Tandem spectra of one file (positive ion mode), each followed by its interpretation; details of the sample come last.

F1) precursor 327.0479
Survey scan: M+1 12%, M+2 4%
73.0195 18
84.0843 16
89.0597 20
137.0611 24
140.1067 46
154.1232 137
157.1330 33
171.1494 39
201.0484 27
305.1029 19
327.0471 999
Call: Ion formula C12H16KO8+; adduct and structure open. Another ion of the same compound would help confirm this. Observed at 265 s. Collision energy 30.

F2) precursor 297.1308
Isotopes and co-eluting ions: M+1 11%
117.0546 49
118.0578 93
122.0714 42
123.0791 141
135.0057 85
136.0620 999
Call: Tentative formulas, best first: C11H17N6O4+ (score 0.61, explains 65%). If right, neutral C11H16N6O4, [M+H]+. Assuming C11H17N6O4+: peaks explained: 136.0620 C5H6N5+, 122.0714 C6H8N3+, 117.0546 C5H9O3+. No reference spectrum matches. Observed at 270 s. Collision energy 30.

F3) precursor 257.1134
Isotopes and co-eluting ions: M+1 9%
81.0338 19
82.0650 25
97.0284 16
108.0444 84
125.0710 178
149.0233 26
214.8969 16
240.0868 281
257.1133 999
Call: Tentatively 1-(beta-Ribofuranosyl)-1,4-dihydronicotinamide, NC(=O)C1=CN(C2OC(CO)C(O)C2O)C=CC1 (C11H16N2O5, [M+H]+). Observed at 270 s. Collision energy 30.
Annotated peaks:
  81.0338 = C5H5O+
  82.0650 = C5H8N+
  97.0284 = C5H5O2+
  108.0444 = C6H6NO+
  125.0710 = C6H9N2O+
  149.0233 = C8H5O3+
  240.0868 = C11H14NO5+ loss of NH3
  257.1133 = C11H17N2O5+ precursor
Structure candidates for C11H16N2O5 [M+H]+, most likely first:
  1-(beta-Ribofuranosyl)-1,4-dihydronicotinamide, NC(=O)C1=CN(C2OC(CO)C(O)C2O)C=CC1: 0.59
  NC(=O)C1=CN(C2(O)COC(CO)C2O)C=CC1: 0.03
  none of these: 0.38

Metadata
Organism or sample type: Arabidopsis thaliana
Mass spectrometer: Thermo Q Exactive HF hybrid Orbitrap
Method: HILIC amide, positive mode
Material: plant tissue
Study: Arabidopsis Nit1 knockout metabolomics
